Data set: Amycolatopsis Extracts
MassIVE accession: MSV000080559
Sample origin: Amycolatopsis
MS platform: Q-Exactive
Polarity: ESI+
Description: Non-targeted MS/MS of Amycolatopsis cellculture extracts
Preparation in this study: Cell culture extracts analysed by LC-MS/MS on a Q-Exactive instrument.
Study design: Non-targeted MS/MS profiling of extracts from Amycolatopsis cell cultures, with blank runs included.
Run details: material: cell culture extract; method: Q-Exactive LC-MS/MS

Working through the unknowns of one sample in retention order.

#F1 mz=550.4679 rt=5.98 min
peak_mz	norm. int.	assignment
81.0701	9	C6H9+
83.0857	21	C6H11+
85.1014	4	C6H13+
87.0442	3
89.0598	100
95.0856	10	C7H11+
97.1013	25	C7H13+
109.1013	7	C8H13+
111.1169	13	C8H15+
123.1169	3
125.1325	4	C9H17+
133.0860	59
177.1123	18
195.1226	3
239.1491	3
283.1748	16	C12H27O7+
339.3260	4
533.4413	18	C30H61O7+ (loss of NH3)
Annotation: Tentatively CCCCCCCCC=CCCCCCCCCOCCOCCOCCOCCOCCOCCO or a related isomer (C30H60O7, [M+NH4]+). Class: Organooxygen compounds. Confidence 0.57.
Chance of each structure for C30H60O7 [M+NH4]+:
  CCCCCCCCC=CCCCCCCCCOCCOCCOCCOCCOCCOCCO, p=57%
  other, p=43%

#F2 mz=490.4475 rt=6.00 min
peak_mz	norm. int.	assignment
83.0858	16	C6H11+
89.0599	91
95.0856	9	C7H11+
97.1014	21	C7H13+
107.0703	7	C4H11O3+
109.1013	7	C8H13+
111.1170	15	C8H15+
133.0860	47
134.0603	100
151.0964	6	C6H15O4+
177.1125	15
195.1229	57	C8H19O5+
305.1292	15
361.1936	42
417.2546	24
445.3891	77	C26H53O5+ (loss of C2H7N)
473.3204	11
490.4465	45	C28H60NO5+ (precursor)
Annotation: Ion C28H60NO5+, likely [M+NH4]+ of C28H56O5; structure open. Confidence 0.78.

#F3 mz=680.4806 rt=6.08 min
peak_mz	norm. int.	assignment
263.1640	4
291.1592	2
327.0779	10	C18H16O4P+
383.1411	27	C22H24O4P+
439.2037	50	C26H32O4P+
491.3738	2
495.2663	100	C30H40O4P+ (loss of C12H27N)
551.3290	53	C34H48O4P+ (loss of C8H19N)
607.3918	48	C38H56O4P+ (loss of C4H11N)
663.4546	33	C42H64O4P+ (loss of NH3)
Annotation: [M+NH4]+ of C42H63O4P, probably Tris(2,4-di-tert-butylphenyl)phosphate, CC(C)(C)c1ccc(OP(=O)(Oc2ccc(C(C)(C)C)cc2C(C)(C)C)Oc2ccc(C(C)(C)C)cc2C(C)(C)C)c(C(C)(C)C)c1. Class: Organic phosphoric acids and derivatives. Confidence 0.84.
Chance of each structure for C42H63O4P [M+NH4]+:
  Tris(2,4-di-tert-butylphenyl)phosphate, CC(C)(C)c1ccc(OP(=O)(Oc2ccc(C(C)(C)C)cc2C(C)(C)C)Oc2ccc(C(C)(C)C)cc2C(C)(C)C)c(C(C)(C)C)c1, p=84%
  other, p=16%

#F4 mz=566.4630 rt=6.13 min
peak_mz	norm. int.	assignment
83.0857	5	C6H11+
85.1014	19	C6H13+
87.0442	18	C4H7O2+
89.0598	54
97.1013	9	C7H13+
103.0391	100	C4H7O3+
103.0755	27	C5H11O2+
111.1169	5	C8H15+
131.0705	9	C6H11O3+
133.0860	17
147.0654	9	C6H11O4+
147.1017	19	C7H15O3+
175.0970	5	C8H15O4+
191.0914	5	C8H15O5+
297.1533	10	C12H25O8+
341.3421	6	C22H45O2+
447.3459	6
549.4373	8	C30H61O8+ (loss of NH3)
Annotation: Ion C30H64NO8+, likely [M+NH4]+ of C30H60O8; structure open. Confidence 0.88.
Chance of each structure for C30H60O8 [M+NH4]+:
  CCCCCCCCCCCCCCCCCCOCCOCCOCCOCCOCCOCC(=O)O, p=44%
  CC(C)CCCCCCCCCCCCCCCOCCOCCOCCOCCOCCOCC(=O)O, p=9%
  other, p=47%

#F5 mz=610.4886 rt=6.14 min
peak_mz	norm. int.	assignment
83.0857	5	C6H11+
85.1014	18	C6H13+
87.0442	17	C4H7O2+
89.0598	48
97.1014	7	C7H13+
103.0391	100	C4H7O3+
103.0754	27	C5H11O2+
117.0915	5	C6H13O2+
131.0705	7	C6H11O3+
133.0861	21
147.0653	12	C6H11O4+
147.1015	8	C7H15O3+
177.1127	7
191.0914	6	C8H15O5+
283.2626	7	C18H35O2+
341.1803	7	C14H29O9+
341.3419	6	C22H45O2+
447.3509	6
Annotation: Tentatively CCCCCCCCCCCCCCCCCCOCCOCCOCCOCCOCCOCCOCC(=O)O or a related isomer (C32H64O9, [M+NH4]+). Class: Carboxylic acids and derivatives. Confidence 0.66.
Chance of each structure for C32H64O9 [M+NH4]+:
  CCCCCCCCCCCCCCCCCCOCCOCCOCCOCCOCCOCCOCC(=O)O, p=66%
  other, p=34%

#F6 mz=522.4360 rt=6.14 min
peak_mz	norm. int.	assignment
83.0857	7	C6H11+
85.1014	22	C6H13+
87.0442	27	C4H7O2+
89.0599	42
97.1011	11	C7H13+
103.0391	100	C4H7O3+
103.0755	79	C5H11O2+
121.0859	17	C5H13O3+
131.0703	11	C6H11O3+
133.0860	26
147.0655	14	C6H11O4+
147.1018	8	C7H15O3+
207.1227	24	C9H19O5+
235.1182	14	C10H19O6+
253.1286	18	C10H21O7+
270.3148	6	C18H40N+
447.3454	8
505.4085	14	C28H57O7+ (loss of NH3)
Annotation: Tentatively CCCCCCCCCCCCCCCCCCOCCOCCOCCOCCOCC(=O)O or a related isomer (C28H56O7, [M+NH4]+). Confidence 0.69.
Chance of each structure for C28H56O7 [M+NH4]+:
  CCCCCCCCCCCCCCCCCCOCCOCCOCCOCCOCC(=O)O, p=69%
  other, p=31%

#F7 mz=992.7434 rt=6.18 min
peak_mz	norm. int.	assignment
83.0857	6	C6H11+
85.1014	14	C6H13+
87.0442	20	C4H7O2+
89.0598	100	C4H9O2+
97.1012	9	C7H13+
107.0703	3
111.1170	4
117.0910	13	C6H13O2+
125.1323	2
131.0701	5	C6H11O3+
133.0860	56	C6H13O3+
175.0964	3
177.1123	17	C8H17O4+
221.1384	3
341.3428	4
447.3457	4	C28H47O4+
687.2995	3
992.7380	4	C50H106NO17+ (precursor)
Annotation: Tentatively CCCCCCCCCCCCCCCCCCOCCOCCOCCOCCOCCOCCOCCOCCOCCOCCOCCOCCOCCOCCOCCOCCO or a related isomer (C50H102O17, [M+NH4]+). Confidence 0.53.
Chance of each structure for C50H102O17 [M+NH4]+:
  CCCCCCCCCCCCCCCCCCOCCOCCOCCOCCOCCOCCOCCOCCOCCOCCOCCOCCOCCOCCOCCOCCO, p=53%
  CC(C)CCCCCCCCCCCCCCCOCCOCCOCCOCCOCCOCCOCCOCCOCCOCCOCCOCCOCCOCCOCCOCCO, p=4%
  other, p=43%

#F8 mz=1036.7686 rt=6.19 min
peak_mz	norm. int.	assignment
83.0855	4
85.1014	15	C6H13+
87.0441	16	C4H7O2+
89.0598	100	C4H9O2+
95.0850	3
97.1013	6	C7H13+
111.1056	3
117.0911	13	C6H13O2+
131.0702	4
133.0858	45	C6H13O3+
175.0962	4
177.1123	16	C8H17O4+
221.1378	3
275.9802	3
341.3413	3
355.2495	4
651.7872	3
Annotation: Ion C52H110NO18+, likely [M+NH4]+ of C52H106O18; structure open. Confidence 0.84.
Chance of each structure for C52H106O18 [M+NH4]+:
  CCCCCCCCCCCCCCCCCCOCCOCCOCCOCCOCCOCCOCCOCCOCCOCCOCCOCCOCCOCCOCCOCCOCCO, p=48%
  other, p=52%
